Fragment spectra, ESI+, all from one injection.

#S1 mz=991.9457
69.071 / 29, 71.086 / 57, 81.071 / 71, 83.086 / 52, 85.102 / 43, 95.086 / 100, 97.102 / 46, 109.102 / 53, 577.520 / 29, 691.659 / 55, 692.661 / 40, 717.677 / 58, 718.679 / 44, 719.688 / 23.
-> Best ion formula, uncertain: C63H124NO6+. Eluted at 20.2 min.

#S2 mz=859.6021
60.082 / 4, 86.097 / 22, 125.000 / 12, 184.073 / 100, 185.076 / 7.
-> Tentatively the lipid PC 42:8 (C50H84NO8P, [M+H]+). What was isolated is the M+1 isotope of that ion. Eluted at 13.4 min.

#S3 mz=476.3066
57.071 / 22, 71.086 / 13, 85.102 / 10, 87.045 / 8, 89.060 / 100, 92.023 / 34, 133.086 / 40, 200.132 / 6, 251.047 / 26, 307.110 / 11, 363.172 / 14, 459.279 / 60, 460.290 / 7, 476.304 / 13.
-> Likely decaethylene glycol, OCCOCCOCCOCCOCCOCCOCCOCCOCCOCCO (C20H42O11, [M+NH4]+). Eluted at 10.9 min.
Assigned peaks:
- 57.071 = C4H9+
- 71.086 = C5H11+
- 85.102 = C6H13+
- 87.045 = C4H7O2+
- 89.060 = C4H9O2+ from *CCOCCO
- 133.086 = C6H13O3+ from *CCOCCOCCO
- 476.304 = precursor
Structure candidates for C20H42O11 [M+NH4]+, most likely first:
- decaethylene glycol, OCCOCCOCCOCCOCCOCCOCCOCCOCCOCCO, p=73%
- none of these, p=27%

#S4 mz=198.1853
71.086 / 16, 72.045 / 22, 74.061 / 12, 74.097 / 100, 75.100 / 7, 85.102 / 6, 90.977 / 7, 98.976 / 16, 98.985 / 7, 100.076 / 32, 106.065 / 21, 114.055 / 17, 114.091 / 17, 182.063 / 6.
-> Ion C12H24NO+, likely [M+H]+ of C12H23NO; structure open. Eluted at 21.3 min.
Assigned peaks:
- 71.086 = C5H11+
- 72.045 = C3H6NO+
- 74.061 = C3H8NO+
- 74.097 = C4H12N+
- 85.102 = C6H13+
- 100.076 = C5H10NO+
- 114.091 = C6H12NO+

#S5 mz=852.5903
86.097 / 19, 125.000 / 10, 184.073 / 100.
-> Tentatively the lipid PC 40:6;O (C48H84NO9P, [M+H]+). What was isolated is the M+2 isotope of that ion. Eluted at 12.8 min.

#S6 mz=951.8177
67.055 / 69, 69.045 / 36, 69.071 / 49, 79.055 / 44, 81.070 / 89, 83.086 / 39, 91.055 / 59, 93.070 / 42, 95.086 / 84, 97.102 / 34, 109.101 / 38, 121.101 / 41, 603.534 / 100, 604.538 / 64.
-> The ion is C61H108NO6+. Likely class: Glycerolipids. What was isolated is the M+1 isotope of that ion. Eluted at 18.6 min.

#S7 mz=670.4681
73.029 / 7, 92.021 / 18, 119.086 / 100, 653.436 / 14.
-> Low-mass fragments fit 119.086 C9H11+, 73.029 C3H5O2+. Eluted at 9.7 min.

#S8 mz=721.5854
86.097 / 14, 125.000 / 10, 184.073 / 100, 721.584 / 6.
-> Probably SM 34:0;O3, C39H81N2O7P, as [M+H]+. Another ion of the same compound would help confirm this. Eluted at 11.8 min.
Assigned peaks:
- 86.097 = C5H12N+
- 125.000 = C2H6O4P+
- 184.073 = C5H15NO4P+
- 721.584 = precursor

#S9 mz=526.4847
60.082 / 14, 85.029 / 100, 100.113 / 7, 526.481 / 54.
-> Candidate ion formulas, none certain: C32H64NO4+ 0.48. Low-mass fragments fit 100.113 C6H14N+, 85.029 C4H5O2+. Eluted at 11.4 min.

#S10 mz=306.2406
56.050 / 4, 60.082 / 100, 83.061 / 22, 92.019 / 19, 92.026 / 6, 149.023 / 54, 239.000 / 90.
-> Low-mass fragments fit 83.061 C4H7N2+. Eluted at 21.0 min.

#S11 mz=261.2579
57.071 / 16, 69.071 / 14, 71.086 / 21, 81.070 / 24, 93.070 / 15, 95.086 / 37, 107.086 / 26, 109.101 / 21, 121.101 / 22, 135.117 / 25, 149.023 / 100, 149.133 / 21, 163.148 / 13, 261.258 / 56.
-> Best ion formula, uncertain: C19H33+. Eluted at 19.1 min.
Assigned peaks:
- 57.071 = C4H9+
- 69.071 = C5H9+
- 71.086 = C5H11+
- 81.070 = C6H9+
- 93.070 = C7H9+
- 95.086 = C7H11+
- 107.086 = C8H11+
- 109.101 = C8H13+
- 121.101 = C9H13+
- 135.117 = C10H15+
- 149.133 = C11H17+
- 163.148 = C12H19+
- 261.258 = precursor

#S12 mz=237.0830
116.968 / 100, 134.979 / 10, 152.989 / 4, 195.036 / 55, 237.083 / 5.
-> Likely calcium adduct ion: CaC8H21O3S+. Eluted at 24.3 min.

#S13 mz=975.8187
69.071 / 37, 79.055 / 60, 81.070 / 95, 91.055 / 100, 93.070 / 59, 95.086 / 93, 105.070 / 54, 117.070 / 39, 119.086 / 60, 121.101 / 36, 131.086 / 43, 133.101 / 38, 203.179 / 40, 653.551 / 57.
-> Best ion formula, uncertain: C63H108NO6+. Eluted at 18.4 min.

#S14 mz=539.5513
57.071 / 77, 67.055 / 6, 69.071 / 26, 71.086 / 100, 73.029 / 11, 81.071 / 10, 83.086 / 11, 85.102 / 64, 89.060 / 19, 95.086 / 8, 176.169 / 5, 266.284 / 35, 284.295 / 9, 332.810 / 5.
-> Best ion formula, uncertain: C34H71N2O2+. Another ion of the same compound would help confirm this. Eluted at 17.3 min.
Assigned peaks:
- 57.071 = C4H9+
- 67.055 = C5H7+
- 69.071 = C5H9+
- 71.086 = C5H11+
- 73.029 = C3H5O2+
- 81.071 = C6H9+
- 83.086 = C6H11+
- 85.102 = C6H13+
- 95.086 = C7H11+
- 284.295 = C18H38NO+

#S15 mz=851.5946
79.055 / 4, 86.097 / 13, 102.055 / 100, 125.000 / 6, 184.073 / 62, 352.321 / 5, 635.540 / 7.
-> Low-mass fragments fit 102.055 C4H8NO2+, 86.097 C5H12N+. Eluted at 14.4 min.

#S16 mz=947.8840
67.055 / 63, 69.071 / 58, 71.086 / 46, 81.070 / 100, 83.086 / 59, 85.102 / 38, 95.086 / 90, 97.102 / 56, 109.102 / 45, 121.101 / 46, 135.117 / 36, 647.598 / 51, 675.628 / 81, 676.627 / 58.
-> Best ion formula, uncertain: C60H116NO6+. What was isolated is the M+1 isotope of that ion. Eluted at 19.6 min.

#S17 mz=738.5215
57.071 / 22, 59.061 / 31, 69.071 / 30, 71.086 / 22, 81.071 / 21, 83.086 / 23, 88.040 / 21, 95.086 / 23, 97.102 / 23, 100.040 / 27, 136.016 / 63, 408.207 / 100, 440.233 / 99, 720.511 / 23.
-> Low-mass fragments fit 100.040 C4H6NO2+, 97.102 C7H13+, 95.086 C7H11+, 88.040 C3H6NO2+, 83.086 C6H11+, 81.071 C6H9+, 71.086 C5H11+, 69.071 C5H9+. Eluted at 16.6 min.

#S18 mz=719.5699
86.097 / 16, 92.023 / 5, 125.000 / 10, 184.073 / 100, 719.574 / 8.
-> Ion C39H80N2O7P+, likely [M+H]+ of C39H79N2O7P; structure open. Eluted at 11.2 min.
Assigned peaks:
- 86.097 = C5H12N+
- 125.000 = C2H6O4P+
- 184.073 = C5H15NO4P+
- 719.574 = precursor

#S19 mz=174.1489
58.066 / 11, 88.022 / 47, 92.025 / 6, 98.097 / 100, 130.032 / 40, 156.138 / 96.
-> The ion is C9H20NO2+. Eluted at 12.8 min.
Assigned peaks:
- 58.066 = C3H8N+
- 98.097 = C6H12N+
- 156.138 = C9H18NO+
Structure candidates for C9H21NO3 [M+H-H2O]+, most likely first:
- Triisopropanolamine, CC(O)CN(CC(C)O)CC(C)O, p=30%
- none of these, p=70%

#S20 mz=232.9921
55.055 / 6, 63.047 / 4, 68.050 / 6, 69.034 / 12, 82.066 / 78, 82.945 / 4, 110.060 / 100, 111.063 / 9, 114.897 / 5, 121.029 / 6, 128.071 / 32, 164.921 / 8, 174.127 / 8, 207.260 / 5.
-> Candidate ion formulas, none certain: C7H10BrN2O2+ 0.68. If right, neutral C7H9BrN2O2, [M+H]+. Under C7H10BrN2O2+: main product ions: 128.071 C6H10NO2+, 121.029 C7H5O2+, 110.060 C6H8NO+, 82.066 C5H8N+, 69.034 C4H5O+, 68.050 C4H6N+, 55.055 C4H7+. Eluted at 9.0 min.

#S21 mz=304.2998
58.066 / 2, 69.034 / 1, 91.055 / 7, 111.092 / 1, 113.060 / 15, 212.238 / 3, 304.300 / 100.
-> The ion is C21H38N+. Eluted at 11.3 min.

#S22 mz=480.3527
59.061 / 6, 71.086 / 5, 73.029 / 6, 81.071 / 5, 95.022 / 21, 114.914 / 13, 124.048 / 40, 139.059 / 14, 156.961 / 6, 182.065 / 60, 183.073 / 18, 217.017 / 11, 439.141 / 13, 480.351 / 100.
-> Low-mass fragments fit 81.071 C6H9+, 73.029 C3H5O2+. Eluted at 5.7 min.

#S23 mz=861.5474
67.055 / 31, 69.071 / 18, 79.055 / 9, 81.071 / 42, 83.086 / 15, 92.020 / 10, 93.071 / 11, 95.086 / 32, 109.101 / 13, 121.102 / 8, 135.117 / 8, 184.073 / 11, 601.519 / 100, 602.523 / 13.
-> The ion is C45H82O13P+. Likely class: Glycerophospholipids. Eluted at 11.6 min.
Assigned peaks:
- 67.055 = C5H7+
- 69.071 = C5H9+
- 79.055 = C6H7+
- 81.071 = C6H9+
- 83.086 = C6H11+
- 93.071 = C7H9+
- 95.086 = C7H11+
- 109.101 = C8H13+
- 121.102 = C9H13+
- 135.117 = C10H15+
- 184.073 = C9H12O4+•

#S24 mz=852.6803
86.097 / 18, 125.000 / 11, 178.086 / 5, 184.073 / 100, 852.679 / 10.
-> Tentatively the lipid PC O-42:4 (C50H94NO7P, [M+H]+). Eluted at 16.0 min.
Assigned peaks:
- 86.097 = C5H12N+
- 125.000 = C2H6O4P+
- 178.086 = C10H12NO2+
- 184.073 = C5H15NO4P+
- 852.679 = precursor

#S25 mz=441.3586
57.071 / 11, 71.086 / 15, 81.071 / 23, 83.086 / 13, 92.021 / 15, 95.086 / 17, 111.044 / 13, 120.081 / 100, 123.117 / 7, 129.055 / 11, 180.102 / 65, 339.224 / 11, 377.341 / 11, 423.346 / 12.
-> Candidate ion formulas, none certain: C27H45N4O+ 0.26. Low-mass fragments fit 129.055 C6H9O3+, 123.117 C9H15+, 120.081 C8H10N+, 111.044 C6H7O2+, 95.086 C7H11+, 83.086 C6H11+, 81.071 C6H9+, 71.086 C5H11+. Eluted at 5.6 min.

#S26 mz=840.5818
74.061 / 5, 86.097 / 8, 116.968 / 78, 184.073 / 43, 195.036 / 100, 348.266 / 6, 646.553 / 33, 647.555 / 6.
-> Low-mass fragments fit 86.097 C5H12N+, 74.061 C3H8NO+. Eluted at 16.1 min.

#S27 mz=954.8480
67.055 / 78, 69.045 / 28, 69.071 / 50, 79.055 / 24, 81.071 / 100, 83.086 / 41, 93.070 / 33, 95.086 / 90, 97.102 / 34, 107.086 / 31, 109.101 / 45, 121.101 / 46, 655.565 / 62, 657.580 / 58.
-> Best ion formula, uncertain: C61H112NO6+. Eluted at 18.9 min.
Assigned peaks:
- 67.055 = C5H7+
- 69.071 = C5H9+
- 79.055 = C6H7+
- 81.071 = C6H9+
- 83.086 = C6H11+
- 93.070 = C7H9+
- 95.086 = C7H11+
- 97.102 = C7H13+
- 107.086 = C8H11+
- 109.101 = C8H13+
- 121.101 = C9H13+

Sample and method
Organism: Homo sapiens
Mass spectrometer: Q-Exactive MS
Study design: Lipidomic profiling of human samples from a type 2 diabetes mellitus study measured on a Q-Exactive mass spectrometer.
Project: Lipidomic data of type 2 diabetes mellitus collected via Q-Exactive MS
